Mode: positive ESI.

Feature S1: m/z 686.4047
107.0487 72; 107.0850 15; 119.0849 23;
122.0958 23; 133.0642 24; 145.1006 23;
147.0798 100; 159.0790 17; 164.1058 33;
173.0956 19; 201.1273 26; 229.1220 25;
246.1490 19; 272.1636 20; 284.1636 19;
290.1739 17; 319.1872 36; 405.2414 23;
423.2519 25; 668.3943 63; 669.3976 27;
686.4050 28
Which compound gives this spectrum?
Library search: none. Candidate ion formulas, none certain: C42H56NO7+ (100% of fragment height). Losses from the precursor: H2O to 668.3943. Low-mass fragments fit 145.1006 C11H13+, 122.0958 C8H12N+, 119.0849 C9H11+, 107.0850 C8H11+. Observed at 10.8 min.

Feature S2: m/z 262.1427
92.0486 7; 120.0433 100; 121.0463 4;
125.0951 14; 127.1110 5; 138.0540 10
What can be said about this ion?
C15H20NO3+; most likely C15H19NO3 as [M+H]+. No structure assigned. Observed at 10.8 min.
Annotated peaks: 138.0540 C7H8NO2+; 127.1110 C8H15O+; 125.0951 C8H13O+; 120.0433 C7H6NO+; 92.0486 C6H6N+

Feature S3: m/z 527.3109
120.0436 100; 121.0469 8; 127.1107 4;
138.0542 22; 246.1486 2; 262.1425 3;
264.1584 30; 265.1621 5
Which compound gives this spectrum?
Best ion formula, uncertain: C30H43N2O6+. Observed at 10.8 min.
Possible structures for C15H21NO3 [2M+H]+ (probability): 0.26 N-octanoylanthranilic acid, CCCCCCCC(=O)Nc1ccccc1C(=O)O; 0.05 octanoyl 2-aminobenzoate, CCCCCCCC(=O)OC(=O)c1ccccc1N; 0.69 none of these
Annotated peaks: 264.1584 C15H22NO3+; 138.0542 C7H8NO2+; 127.1107 C8H15O+; 120.0436 C7H6NO+

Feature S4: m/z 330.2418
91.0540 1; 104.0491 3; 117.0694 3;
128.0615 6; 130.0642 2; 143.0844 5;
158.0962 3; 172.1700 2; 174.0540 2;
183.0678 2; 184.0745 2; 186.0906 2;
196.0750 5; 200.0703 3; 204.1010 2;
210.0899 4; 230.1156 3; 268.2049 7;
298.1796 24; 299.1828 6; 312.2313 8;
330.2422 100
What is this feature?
Best ion formula, uncertain: C21H32NO2+. A better scan would help confirm this. Observed at 10.8 min.

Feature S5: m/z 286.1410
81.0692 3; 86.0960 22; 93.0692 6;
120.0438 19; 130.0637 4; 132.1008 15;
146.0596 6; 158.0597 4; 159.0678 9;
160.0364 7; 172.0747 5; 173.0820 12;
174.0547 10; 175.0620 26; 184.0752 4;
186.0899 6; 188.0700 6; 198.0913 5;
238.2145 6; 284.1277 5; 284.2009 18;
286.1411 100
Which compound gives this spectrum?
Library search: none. Candidate ion formulas, none certain: C17H20NO3+ (84% of fragment height). Top candidate: [M+H]+ of C17H19NO3. Under C17H20NO3+: peaks explained: 198.0913 C13H12NO+, 188.0700 C11H10NO2+, 186.0899 C12H12NO+, 184.0752 C12H10NO+, 174.0547 C10H8NO2+, 172.0747 C11H10NO+, 158.0597 C10H8NO+, 146.0596 C9H8NO+, 132.1008 C6H14NO2+, 130.0637 C9H8N+, 120.0438 C7H6NO+, 93.0692 C7H9+, 86.0960 C5H12N+, 81.0692 C6H9+. Observed at 10.9 min.

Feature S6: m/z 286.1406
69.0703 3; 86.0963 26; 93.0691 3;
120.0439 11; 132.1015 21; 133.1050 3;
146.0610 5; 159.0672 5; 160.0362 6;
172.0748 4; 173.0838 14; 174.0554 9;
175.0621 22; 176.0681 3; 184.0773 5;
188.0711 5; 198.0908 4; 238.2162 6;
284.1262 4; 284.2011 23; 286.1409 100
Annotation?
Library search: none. No formula scored well. Low-mass fragments fit 93.0691 C7H9+, 86.0963 C5H12N+, 69.0703 C5H9+. Commonly read as 86.0963 (leucine or isoleucine immonium), though other structures fit. Observed at 10.9 min.

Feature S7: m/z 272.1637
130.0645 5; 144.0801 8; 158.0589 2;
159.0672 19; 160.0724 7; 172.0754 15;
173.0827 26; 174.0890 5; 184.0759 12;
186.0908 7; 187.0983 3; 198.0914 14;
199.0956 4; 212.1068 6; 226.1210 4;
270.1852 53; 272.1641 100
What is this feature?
Best ion formula, uncertain: C17H22NO2+. A better scan would help confirm this. Observed at 10.9 min.
Annotated peaks: 272.1641 C17H22NO2+ precursor; 226.1210 C15H16NO+; 212.1068 C14H14NO+; 198.0914 C13H12NO+; 186.0908 C12H12NO+; 184.0759 C12H10NO+; 174.0890 C11H12NO+; 173.0827 C11H11NO+•; 172.0754 C11H10NO+; 159.0672 C10H9NO+•; 144.0801 C10H10N+; 130.0645 C9H8N+

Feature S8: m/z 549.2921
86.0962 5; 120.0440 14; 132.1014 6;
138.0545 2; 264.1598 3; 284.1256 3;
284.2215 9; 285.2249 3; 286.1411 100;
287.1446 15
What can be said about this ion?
Best ion formula, uncertain: C30H42N2NaO6+. This ion alone may not settle the call. Observed at 10.9 min.
Annotated peaks: 284.2215 C16H30NO3+; 132.1014 C6H14NO2+; 120.0440 C7H6NO+; 86.0962 C5H12N+

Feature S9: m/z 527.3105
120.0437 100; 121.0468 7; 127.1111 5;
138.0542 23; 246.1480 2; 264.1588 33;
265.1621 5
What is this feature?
Best ion formula, uncertain: C30H43N2O6+. Observed at 10.9 min.
Possible structures for C15H21NO3 [2M+H]+ (probability): 0.26 N-octanoylanthranilic acid, CCCCCCCC(=O)Nc1ccccc1C(=O)O; 0.05 octanoyl 2-aminobenzoate, CCCCCCCC(=O)OC(=O)c1ccccc1N; 0.69 none of these
Annotated peaks: 264.1588 C15H22NO3+; 138.0542 C7H8NO2+; 127.1111 C8H15O+; 120.0437 C7H6NO+

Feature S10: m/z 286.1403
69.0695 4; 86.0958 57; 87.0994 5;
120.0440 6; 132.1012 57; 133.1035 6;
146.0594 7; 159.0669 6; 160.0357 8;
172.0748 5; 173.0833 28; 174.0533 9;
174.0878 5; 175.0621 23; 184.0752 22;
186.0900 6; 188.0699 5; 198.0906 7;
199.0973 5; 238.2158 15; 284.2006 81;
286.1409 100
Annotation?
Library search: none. No formula scored well. Low-mass fragments fit 86.0958 C5H12N+, 69.0695 C5H9+. Observed at 10.9 min.

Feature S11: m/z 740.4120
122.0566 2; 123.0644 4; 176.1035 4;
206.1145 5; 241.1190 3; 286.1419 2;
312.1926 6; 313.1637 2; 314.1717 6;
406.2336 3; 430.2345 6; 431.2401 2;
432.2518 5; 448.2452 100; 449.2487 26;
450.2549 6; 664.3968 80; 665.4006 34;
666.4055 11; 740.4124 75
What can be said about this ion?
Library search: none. Candidate ion formulas, none certain: C45H58NO8+ (100% of fragment height). Observed at 10.9 min.

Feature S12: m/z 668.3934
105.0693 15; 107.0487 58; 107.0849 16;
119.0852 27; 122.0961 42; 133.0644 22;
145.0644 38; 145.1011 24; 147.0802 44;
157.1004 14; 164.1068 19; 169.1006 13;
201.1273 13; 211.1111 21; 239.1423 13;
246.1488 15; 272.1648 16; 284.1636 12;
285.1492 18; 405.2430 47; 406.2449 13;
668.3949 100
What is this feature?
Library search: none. Candidate ion formulas, none certain: C35H58NO11+ (96% of fragment height); C42H54NO6+ (100% of fragment height). Under C35H58NO11+: fragment formulas: 405.2430 C20H37O8+, 284.1636 C18H22NO2+, 272.1648 C17H22NO2+, 246.1488 C15H20NO2+, 239.1423 C17H19O+, 211.1111 C15H15O+, 201.1273 C14H17O+, 169.1006 C13H13+, 164.1068 C10H14NO+, 157.1004 C12H13+, 147.0802 C10H11O+, 145.1011 C11H13+, 145.0644 C10H9O+, 133.0644 C9H9O+, 122.0961 C8H12N+, 119.0852 C9H11+, 107.0849 C8H11+, 107.0487 C7H7O+, 105.0693 C8H9+. Observed at 10.9 min.

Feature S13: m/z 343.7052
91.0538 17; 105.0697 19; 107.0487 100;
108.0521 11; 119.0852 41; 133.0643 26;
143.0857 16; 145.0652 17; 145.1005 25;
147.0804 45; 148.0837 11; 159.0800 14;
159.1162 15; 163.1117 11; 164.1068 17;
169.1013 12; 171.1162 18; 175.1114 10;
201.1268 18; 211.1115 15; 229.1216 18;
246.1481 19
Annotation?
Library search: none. No formula scored well. Low-mass fragments fit 143.0857 C11H11+, 119.0852 C9H11+, 105.0697 C8H9+, 91.0538 C7H7+. Commonly read as 91.0538 (benzyl or tropylium), though other structures fit. Observed at 10.9 min.

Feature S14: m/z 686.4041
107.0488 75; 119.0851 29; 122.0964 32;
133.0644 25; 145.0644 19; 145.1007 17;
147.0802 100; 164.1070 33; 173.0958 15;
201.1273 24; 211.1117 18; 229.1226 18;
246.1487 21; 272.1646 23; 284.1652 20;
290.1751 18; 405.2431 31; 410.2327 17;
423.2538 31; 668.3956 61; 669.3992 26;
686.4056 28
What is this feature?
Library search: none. Candidate ion formulas, none certain: C42H56NO7+ (96% of fragment height). Losses from the precursor: H2O to 668.3956. Low-mass fragments fit 164.1070 C10H14NO+, 145.1007 C11H13+, 122.0964 C8H12N+, 119.0851 C9H11+. Observed at 10.9 min.

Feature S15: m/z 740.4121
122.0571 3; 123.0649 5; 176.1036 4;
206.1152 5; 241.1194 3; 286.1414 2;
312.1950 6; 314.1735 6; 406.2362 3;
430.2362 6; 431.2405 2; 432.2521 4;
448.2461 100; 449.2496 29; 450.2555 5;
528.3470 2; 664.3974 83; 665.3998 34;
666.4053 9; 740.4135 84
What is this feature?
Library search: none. Candidate ion formulas, none certain: C45H58NO8+ (100% of fragment height). Observed at 10.9 min.

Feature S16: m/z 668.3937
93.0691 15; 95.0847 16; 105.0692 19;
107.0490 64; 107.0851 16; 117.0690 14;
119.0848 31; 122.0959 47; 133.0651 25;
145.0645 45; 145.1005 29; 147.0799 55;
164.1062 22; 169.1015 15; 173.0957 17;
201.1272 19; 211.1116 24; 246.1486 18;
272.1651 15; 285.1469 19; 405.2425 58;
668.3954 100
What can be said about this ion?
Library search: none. Candidate ion formulas, none certain: C42H54NO6+ (96% of fragment height). Low-mass fragments fit 169.1015 C13H13+, 145.1005 C11H13+, 122.0959 C8H12N+, 119.0848 C9H11+, 117.0690 C9H9+, 107.0851 C8H11+, 105.0692 C8H9+, 95.0847 C7H11+, 93.0691 C7H9+. Observed at 10.9 min.

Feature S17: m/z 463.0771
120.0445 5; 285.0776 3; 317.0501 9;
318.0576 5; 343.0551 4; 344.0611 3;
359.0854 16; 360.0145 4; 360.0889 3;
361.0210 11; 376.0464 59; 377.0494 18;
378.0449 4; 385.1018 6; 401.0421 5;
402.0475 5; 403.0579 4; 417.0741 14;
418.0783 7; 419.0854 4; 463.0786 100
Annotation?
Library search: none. Candidate ion formulas, none certain: C20H19N2O9S+ (100% of fragment height). Losses from the precursor: CH2O2 to 417.0741. Observed at 11.0 min.

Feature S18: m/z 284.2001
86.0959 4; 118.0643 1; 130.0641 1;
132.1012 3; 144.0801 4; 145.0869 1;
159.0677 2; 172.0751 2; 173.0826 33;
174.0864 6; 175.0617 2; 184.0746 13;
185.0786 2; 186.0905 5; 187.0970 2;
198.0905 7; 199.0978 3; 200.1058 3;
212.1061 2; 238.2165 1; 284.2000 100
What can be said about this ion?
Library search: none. Candidate ion formulas, none certain: C19H26NO+ (79% of fragment height). Top candidate: [M+H]+ of C19H25NO. Under C19H26NO+: assigned ions: 212.1061 C14H14NO+, 200.1058 C13H14NO+, 198.0905 C13H12NO+, 186.0905 C12H12NO+, 184.0746 C12H10NO+, 172.0751 C11H10NO+, 144.0801 C10H10N+, 86.0959 C5H12N+. Observed at 11.0 min.

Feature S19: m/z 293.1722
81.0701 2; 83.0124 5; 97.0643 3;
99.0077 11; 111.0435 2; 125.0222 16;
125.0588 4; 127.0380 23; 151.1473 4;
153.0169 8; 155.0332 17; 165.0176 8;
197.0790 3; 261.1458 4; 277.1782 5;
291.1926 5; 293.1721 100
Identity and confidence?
C17H25O4+; most likely C17H24O4 as [M+H]+. No structure assigned. Observed at 11.0 min.
Annotated peaks: 293.1721 C17H25O4+ precursor; 261.1458 C16H21O3+; 197.0790 C10H13O4+; 165.0176 C8H5O4+; 155.0332 C7H7O4+; 153.0169 C7H5O4+; 151.1473 C11H19+; 127.0380 C6H7O3+; 125.0588 C7H9O2+; 125.0222 C6H5O3+; 111.0435 C6H7O2+; 99.0077 C4H3O3+; 97.0643 C6H9O+; 83.0124 C4H3O2+; 81.0701 C6H9+

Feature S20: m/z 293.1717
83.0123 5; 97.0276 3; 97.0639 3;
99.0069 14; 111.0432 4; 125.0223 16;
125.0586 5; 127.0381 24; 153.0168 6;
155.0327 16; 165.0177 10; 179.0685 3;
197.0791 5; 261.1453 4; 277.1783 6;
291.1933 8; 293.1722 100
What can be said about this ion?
C17H25O4+; most likely C17H24O4 as [M+H]+. No structure assigned. Observed at 11.0 min.
Annotated peaks: 293.1722 C17H25O4+ precursor; 261.1453 C16H21O3+; 197.0791 C10H13O4+; 179.0685 C10H11O3+; 165.0177 C8H5O4+; 155.0327 C7H7O4+; 153.0168 C7H5O4+; 127.0381 C6H7O3+; 125.0586 C7H9O2+; 125.0223 C6H5O3+; 111.0432 C6H7O2+; 99.0069 C4H3O3+; 97.0639 C6H9O+; 97.0276 C5H5O2+; 83.0123 C4H3O2+

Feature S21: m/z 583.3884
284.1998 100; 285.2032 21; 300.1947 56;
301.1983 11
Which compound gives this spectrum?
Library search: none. Candidate ion formulas, none certain: C31H55N2O8+ (95% of fragment height). Observed at 11.0 min.

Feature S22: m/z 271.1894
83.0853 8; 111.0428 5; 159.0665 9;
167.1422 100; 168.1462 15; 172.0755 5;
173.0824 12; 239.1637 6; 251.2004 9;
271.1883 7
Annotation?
Best ion formula, uncertain: C15H27O4+. Observed at 11.0 min.
Annotated peaks: 271.1883 C15H27O4+ precursor; 239.1637 C14H23O3+; 167.1422 C11H19O+; 111.0428 C6H7O2+; 83.0853 C6H11+

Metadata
Sample origin: Burkholderia
Acquired on: impact
This injection: extract: ethyl acetate; strain: Burkholderia thailandensis E264; medium: LB; time: 48 h
Title: Burkholderia trimethoprim LB
Repository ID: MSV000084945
